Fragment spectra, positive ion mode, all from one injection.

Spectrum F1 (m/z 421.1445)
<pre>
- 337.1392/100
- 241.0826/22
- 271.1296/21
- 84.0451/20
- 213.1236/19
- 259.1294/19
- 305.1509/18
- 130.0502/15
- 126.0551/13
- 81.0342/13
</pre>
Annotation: Losses from the precursor: C6H12O6 to 241.0826. Small ions: 130.0502 C5H8NO3+, 126.0551 C6H8NO2+, 84.0451 C4H6NO+, 81.0342 C5H5O+. RT 180 s.

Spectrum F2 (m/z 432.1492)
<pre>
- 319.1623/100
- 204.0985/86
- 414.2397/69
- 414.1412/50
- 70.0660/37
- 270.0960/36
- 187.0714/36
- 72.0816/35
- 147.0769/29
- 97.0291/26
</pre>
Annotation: Losses from the precursor: H2O to 414.1412. Small ions: 147.0769 C5H11N2O3+, 97.0291 C5H5O2+, 72.0816 C4H10N+, 70.0660 C4H8N+. RT 180 s.

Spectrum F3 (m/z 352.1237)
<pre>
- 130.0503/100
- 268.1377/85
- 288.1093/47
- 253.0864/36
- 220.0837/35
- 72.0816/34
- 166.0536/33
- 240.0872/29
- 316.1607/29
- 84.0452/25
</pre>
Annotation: Ion C13H22NO10+, likely [M+H]+ of C13H21NO10; structure open. Estimated probability 0.72. RT 181 s.
Peak assignments: m/z 288.1093 C12H18NO7+ (CH2O2 + H2O lost) | m/z 240.0872 C11H14NO5+ | m/z 130.0503 C5H8NO3+ | m/z 84.0452 C4H6NO+ | m/z 72.0816 C4H10N+

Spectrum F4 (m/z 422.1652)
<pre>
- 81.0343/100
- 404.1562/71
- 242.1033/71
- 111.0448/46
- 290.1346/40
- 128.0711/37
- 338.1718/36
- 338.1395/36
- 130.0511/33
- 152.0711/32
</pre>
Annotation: Losses from the precursor: H2O to 404.1562, C6H12O6 to 242.1033. Small ions: 152.0711 C8H10NO2+, 128.0711 C6H10NO2+, 111.0448 C6H7O2+, 81.0343 C5H5O+. RT 181 s.

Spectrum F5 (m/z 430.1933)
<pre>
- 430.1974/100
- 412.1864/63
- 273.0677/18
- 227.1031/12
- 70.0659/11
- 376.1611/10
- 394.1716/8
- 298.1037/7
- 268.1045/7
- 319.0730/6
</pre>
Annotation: Tentative composition C17H28N5O8+. RT 181 s.

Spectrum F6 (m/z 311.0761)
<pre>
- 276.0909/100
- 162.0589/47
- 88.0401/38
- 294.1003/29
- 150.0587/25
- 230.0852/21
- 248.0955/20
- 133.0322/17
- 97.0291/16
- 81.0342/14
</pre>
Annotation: Small ions: 97.0291 C5H5O2+, 88.0401 C3H6NO2+, 81.0342 C5H5O+. RT 181 s.

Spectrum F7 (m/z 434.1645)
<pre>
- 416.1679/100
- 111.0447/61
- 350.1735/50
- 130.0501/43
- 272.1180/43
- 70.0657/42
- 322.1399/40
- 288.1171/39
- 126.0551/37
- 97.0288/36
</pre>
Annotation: Small ions: 130.0501 C5H8NO3+, 126.0551 C6H8NO2+, 111.0447 C6H7O2+, 97.0288 C5H5O2+, 70.0657 C4H8N+. RT 181 s.

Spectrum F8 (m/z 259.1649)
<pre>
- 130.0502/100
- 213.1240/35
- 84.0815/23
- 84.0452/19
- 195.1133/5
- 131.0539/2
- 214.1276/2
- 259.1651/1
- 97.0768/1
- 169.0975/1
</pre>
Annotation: Ion C12H23N2O4+, likely [M+H]+ of C12H22N2O4; structure open. Class: Carboxylic acids and derivatives. Estimated probability 0.73. RT 181 s.
Peak assignments: m/z 259.1651 C12H23N2O4+ (precursor) | m/z 213.1240 C10H17N2O3+ (C2H6O lost) | m/z 195.1133 C10H15N2O2+ (C2H8O2 lost) | m/z 130.0502 C5H8NO3+ | m/z 84.0815 C5H10N+ | m/z 84.0452 C4H6NO+

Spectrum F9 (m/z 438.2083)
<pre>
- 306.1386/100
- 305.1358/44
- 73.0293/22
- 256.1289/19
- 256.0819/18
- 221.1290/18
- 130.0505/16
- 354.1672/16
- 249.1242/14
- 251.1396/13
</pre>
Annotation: Tentative composition C17H32N3O10+. Another ion of the same compound would help confirm this. RT 181 s.

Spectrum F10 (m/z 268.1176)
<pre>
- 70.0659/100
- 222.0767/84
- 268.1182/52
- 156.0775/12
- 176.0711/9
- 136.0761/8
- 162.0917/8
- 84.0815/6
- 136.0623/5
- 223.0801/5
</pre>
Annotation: Tentative composition C13H18NO5+. Estimated probability 0.62. RT 182 s.
Peak assignments: m/z 268.1182 C13H18NO5+ (precursor) | m/z 222.0767 C11H12NO4+ (C2H6O lost) | m/z 176.0711 C10H10NO2+ (C3H8O3 lost) | m/z 162.0917 C10H12NO+ | m/z 136.0761 C8H10NO+ | m/z 84.0815 C5H10N+ | m/z 70.0659 C4H8N+

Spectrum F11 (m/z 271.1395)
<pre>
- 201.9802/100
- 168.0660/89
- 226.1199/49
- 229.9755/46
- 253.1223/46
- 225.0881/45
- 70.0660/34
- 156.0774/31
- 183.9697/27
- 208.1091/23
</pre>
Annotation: Losses from the precursor: CH3NO to 226.1199. Small ions: 168.0660 C8H10NO3+, 156.0774 C6H10N3O2+, 70.0660 C4H8N+. RT 182 s.

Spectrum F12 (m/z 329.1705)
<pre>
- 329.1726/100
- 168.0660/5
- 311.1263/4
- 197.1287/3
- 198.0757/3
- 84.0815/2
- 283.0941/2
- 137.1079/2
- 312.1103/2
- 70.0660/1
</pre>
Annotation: Losses from the precursor: C5H8O4 to 197.1287. Small ions: 168.0660 C8H10NO3+, 137.1079 C8H13N2+, 84.0815 C5H10N+. RT 182 s.

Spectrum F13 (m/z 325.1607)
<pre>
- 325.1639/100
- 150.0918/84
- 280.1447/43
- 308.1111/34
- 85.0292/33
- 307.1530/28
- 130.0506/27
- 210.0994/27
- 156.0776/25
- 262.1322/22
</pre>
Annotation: Tentative composition C12H25N2O8+. Another ion of the same compound would help confirm this. Estimated probability 0.72. RT 182 s.
Peak assignments: m/z 325.1639 C12H25N2O8+ (precursor) | m/z 150.0918 C9H12NO+ | m/z 130.0506 C5H8NO3+ | m/z 85.0292 C4H5O2+

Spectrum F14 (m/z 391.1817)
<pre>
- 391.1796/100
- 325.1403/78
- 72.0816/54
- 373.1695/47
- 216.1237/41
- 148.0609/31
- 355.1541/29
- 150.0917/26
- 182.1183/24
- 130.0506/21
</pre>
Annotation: Small ions: 150.0917 C9H12NO+, 148.0609 C5H10NO4+, 130.0506 C5H8NO3+, 72.0816 C4H10N+. RT 183 s.

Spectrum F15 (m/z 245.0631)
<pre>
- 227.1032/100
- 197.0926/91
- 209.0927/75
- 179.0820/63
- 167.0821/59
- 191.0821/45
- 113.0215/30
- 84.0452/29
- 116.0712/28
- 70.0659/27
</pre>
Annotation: Losses from the precursor: C5H8O4 to 113.0215. RT 183 s.

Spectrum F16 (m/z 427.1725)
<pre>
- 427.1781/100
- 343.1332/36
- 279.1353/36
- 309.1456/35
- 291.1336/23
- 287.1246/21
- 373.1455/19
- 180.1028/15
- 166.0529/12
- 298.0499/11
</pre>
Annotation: Likely calcium adduct ion: CaC16H32N2O7Na+. Estimated probability 0.58. RT 183 s.

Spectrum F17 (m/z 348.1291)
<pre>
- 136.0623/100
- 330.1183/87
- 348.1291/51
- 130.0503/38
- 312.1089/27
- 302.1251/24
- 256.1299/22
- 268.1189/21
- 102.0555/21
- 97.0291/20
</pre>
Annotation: Tentative composition C14H22NO9+. Another ion of the same compound would help confirm this. Estimated probability 0.79. RT 183 s.
Peak assignments: m/z 348.1291 C14H22NO9+ (precursor) | m/z 312.1089 C14H18NO7+ (2 H2O lost) | m/z 302.1251 C13H20NO7+ (CH2O2 lost) | m/z 268.1189 C13H18NO5+ (CH4O4 lost) | m/z 130.0503 C5H8NO3+ | m/z 102.0555 C4H8NO2+ | m/z 97.0291 C5H5O2+

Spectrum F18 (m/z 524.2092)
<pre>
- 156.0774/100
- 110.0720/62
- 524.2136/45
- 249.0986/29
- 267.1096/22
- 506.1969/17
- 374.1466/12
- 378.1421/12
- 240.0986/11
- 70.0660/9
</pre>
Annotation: Ion C21H30N7O9+, likely [M+H]+ of C21H29N7O9; structure open. Estimated probability 0.85. RT 183 s.
Peak assignments: m/z 524.2136 C21H30N7O9+ (precursor) | m/z 378.1421 C16H20N5O6+ | m/z 240.0986 C10H14N3O4+ | m/z 156.0774 C6H10N3O2+ | m/z 110.0720 C5H8N3+ | m/z 70.0660 C4H8N+

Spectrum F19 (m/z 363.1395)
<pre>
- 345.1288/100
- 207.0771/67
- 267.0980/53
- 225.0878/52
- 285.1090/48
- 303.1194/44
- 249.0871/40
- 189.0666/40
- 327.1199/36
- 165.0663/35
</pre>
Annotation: Ion C14H23N2O9+, likely [M+H]+ of C14H22N2O9; structure open. Class: Diazines. Estimated probability 0.99. RT 184 s.
Peak assignments: m/z 327.1199 C14H19N2O7+ (2 H2O lost) | m/z 303.1194 C12H19N2O7+ (C2H4O2 lost) | m/z 285.1090 C12H17N2O6+ (C2H6O3 lost) | m/z 267.0980 C12H15N2O5+ (C2H8O4 lost) | m/z 249.0871 C12H13N2O4+ | m/z 225.0878 C10H13N2O4+ | m/z 189.0666 C10H9N2O2+ | m/z 165.0663 C8H9N2O2+

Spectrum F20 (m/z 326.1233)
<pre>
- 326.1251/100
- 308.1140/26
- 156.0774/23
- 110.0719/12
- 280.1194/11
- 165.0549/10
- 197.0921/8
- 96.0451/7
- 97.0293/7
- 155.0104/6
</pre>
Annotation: Tentative composition C15H20NO7+. A better scan would help confirm this. Estimated probability 0.84. RT 184 s.
Peak assignments: m/z 326.1251 C15H20NO7+ (precursor) | m/z 308.1140 C15H18NO6+ (H2O lost) | m/z 280.1194 C14H18NO5+ (CH2O2 lost) | m/z 165.0549 C9H9O3+ | m/z 97.0293 C5H5O2+ | m/z 96.0451 C5H6NO+

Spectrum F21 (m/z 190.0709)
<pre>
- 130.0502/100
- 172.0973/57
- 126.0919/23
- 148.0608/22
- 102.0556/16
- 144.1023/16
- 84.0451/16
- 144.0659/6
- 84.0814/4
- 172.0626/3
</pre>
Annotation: [M+H]+ of C7H11NO5; best candidate, uncertain: N-acetyl-dl-glutamic acid, CC(=O)NC(CCC(=O)O)C(=O)O. Class: Carboxylic acids and derivatives. Estimated probability 0.57. RT 184 s.
Peak assignments: m/z 148.0608 C5H10NO4+ (C2H2O lost) | m/z 144.0659 C6H10NO3+ (CH2O2 lost) | m/z 130.0502 C5H8NO3+ (C2H4O2 lost) | m/z 102.0556 C4H8NO2+ (C3H4O3 lost) | m/z 84.0814 C5H10N+ | m/z 84.0451 C4H6NO+
Candidates for C7H11NO5 [M+H]+, with the chance of each: N-acetyl-dl-glutamic acid, CC(=O)NC(CCC(=O)O)C(=O)O, p=0.57 | other, p=0.43

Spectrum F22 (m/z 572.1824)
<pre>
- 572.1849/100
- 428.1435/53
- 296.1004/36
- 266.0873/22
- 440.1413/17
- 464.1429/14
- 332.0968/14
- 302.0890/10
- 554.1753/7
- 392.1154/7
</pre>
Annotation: Losses from the precursor: H2O to 554.1753, C5H8O4 to 440.1413. RT 185 s.

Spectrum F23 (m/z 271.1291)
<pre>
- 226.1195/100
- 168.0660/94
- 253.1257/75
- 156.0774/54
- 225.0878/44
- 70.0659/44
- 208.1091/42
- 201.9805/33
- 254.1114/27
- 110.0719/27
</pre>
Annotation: Losses from the precursor: C2H6O to 225.0878. Small ions: 168.0660 C8H10NO3+, 110.0719 C5H8N3+, 70.0659 C4H8N+. RT 185 s.

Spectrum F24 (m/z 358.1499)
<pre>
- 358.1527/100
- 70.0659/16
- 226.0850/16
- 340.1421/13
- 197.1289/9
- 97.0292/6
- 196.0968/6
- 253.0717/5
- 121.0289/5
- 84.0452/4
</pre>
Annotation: Tentative composition C16H24NO8+. A better scan would help confirm this. Estimated probability 0.86. RT 185 s.
Peak assignments: m/z 358.1527 C16H24NO8+ (precursor) | m/z 253.0717 C12H13O6+ | m/z 226.0850 C11H14O5+• | m/z 196.0968 C10H14NO3+ | m/z 121.0289 C7H5O2+ | m/z 97.0292 C5H5O2+ | m/z 84.0452 C4H6NO+ | m/z 70.0659 C4H8N+

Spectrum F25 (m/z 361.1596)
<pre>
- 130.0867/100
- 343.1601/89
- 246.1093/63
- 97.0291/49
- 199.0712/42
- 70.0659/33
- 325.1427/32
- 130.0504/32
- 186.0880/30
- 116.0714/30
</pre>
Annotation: Small ions: 130.0867 C6H12NO2+, 130.0504 C5H8NO3+, 116.0714 C5H10NO2+, 97.0291 C5H5O2+, 70.0659 C4H8N+. RT 185 s.

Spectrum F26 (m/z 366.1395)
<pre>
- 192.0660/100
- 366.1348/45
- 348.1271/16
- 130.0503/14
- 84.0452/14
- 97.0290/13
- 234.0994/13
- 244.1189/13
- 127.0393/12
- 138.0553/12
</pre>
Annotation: Ion C14H24NO10+, likely [M+H]+ of C14H23NO10; structure open. Estimated probability 0.81. RT 185 s.
Peak assignments: m/z 244.1189 C11H18NO5+ | m/z 192.0660 C10H10NO3+ | m/z 138.0553 C7H8NO2+ | m/z 130.0503 C5H8NO3+ | m/z 127.0393 C6H7O3+ | m/z 97.0290 C5H5O2+ | m/z 84.0452 C4H6NO+

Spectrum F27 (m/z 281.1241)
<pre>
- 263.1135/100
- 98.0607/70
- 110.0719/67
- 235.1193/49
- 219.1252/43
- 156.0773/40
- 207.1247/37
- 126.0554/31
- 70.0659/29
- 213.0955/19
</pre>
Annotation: Losses from the precursor: CH2O2 to 235.1193, C2H2O3 to 207.1247. Small ions: 156.0773 C6H10N3O2+, 126.0554 C6H8NO2+, 110.0719 C5H8N3+, 98.0607 C5H8NO+, 70.0659 C4H8N+. RT 186 s.

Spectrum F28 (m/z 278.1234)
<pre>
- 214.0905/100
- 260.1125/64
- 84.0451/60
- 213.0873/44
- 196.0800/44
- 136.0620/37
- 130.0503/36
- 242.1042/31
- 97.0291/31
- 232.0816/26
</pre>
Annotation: Tentative composition C11H20NO7+. Estimated probability 0.52. RT 186 s.
Peak assignments: m/z 242.1042 C11H16NO5+ (2 H2O lost) | m/z 136.0620 C4H10NO4+ | m/z 130.0503 C5H8NO3+ | m/z 97.0291 C5H5O2+ | m/z 84.0451 C4H6NO+

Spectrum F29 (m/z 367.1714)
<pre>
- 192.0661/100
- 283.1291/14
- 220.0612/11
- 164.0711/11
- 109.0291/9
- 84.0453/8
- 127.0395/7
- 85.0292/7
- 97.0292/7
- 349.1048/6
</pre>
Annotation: Tentative composition C14H27N2O9+. Another ion of the same compound would help confirm this. Estimated probability 0.62. RT 186 s.
Peak assignments: m/z 220.0612 C11H10NO4+ | m/z 192.0661 C10H10NO3+ | m/z 164.0711 C9H10NO2+ | m/z 127.0395 C6H7O3+ | m/z 109.0291 C6H5O2+ | m/z 97.0292 C5H5O2+ | m/z 85.0292 C4H5O2+ | m/z 84.0453 C4H6NO+

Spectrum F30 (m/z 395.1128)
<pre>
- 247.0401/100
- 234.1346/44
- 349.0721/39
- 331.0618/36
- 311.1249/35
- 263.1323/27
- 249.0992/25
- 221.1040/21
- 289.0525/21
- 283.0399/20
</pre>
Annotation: Losses from the precursor: C2H6O to 349.0721. RT 186 s.

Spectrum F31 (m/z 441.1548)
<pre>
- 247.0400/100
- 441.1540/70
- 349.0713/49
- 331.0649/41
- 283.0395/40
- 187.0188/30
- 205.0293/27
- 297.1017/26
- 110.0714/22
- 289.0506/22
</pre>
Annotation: Small ions: 110.0714 C5H8N3+. RT 186 s.

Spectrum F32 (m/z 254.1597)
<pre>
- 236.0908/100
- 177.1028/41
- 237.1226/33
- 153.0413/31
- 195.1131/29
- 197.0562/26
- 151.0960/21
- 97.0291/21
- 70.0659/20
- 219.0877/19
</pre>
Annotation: The ion is C10H24NO6+. Another ion of the same compound would help confirm this. RT 186 s.

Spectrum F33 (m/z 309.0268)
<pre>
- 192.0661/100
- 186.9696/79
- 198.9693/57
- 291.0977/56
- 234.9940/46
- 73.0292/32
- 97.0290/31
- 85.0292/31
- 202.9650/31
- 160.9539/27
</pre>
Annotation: Small ions: 97.0290 C5H5O2+, 85.0292 C4H5O2+, 73.0292 C3H5O2+. RT 187 s.

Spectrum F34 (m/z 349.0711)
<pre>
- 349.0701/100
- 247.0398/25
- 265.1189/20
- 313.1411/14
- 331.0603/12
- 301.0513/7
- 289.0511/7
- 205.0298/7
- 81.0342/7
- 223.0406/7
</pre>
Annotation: Losses from the precursor: C2H4O2 to 289.0511. Small ions: 81.0342 C5H5O+. RT 187 s.

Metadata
Source given for the study: cereal vinegar sediment (food)
MS platform: Q Exactive HF-X
Method: positive mode, HSS T3, Q Exactive HF-X
Extract: 80% methanol
Material: cereal vinegar sediment
Dataset: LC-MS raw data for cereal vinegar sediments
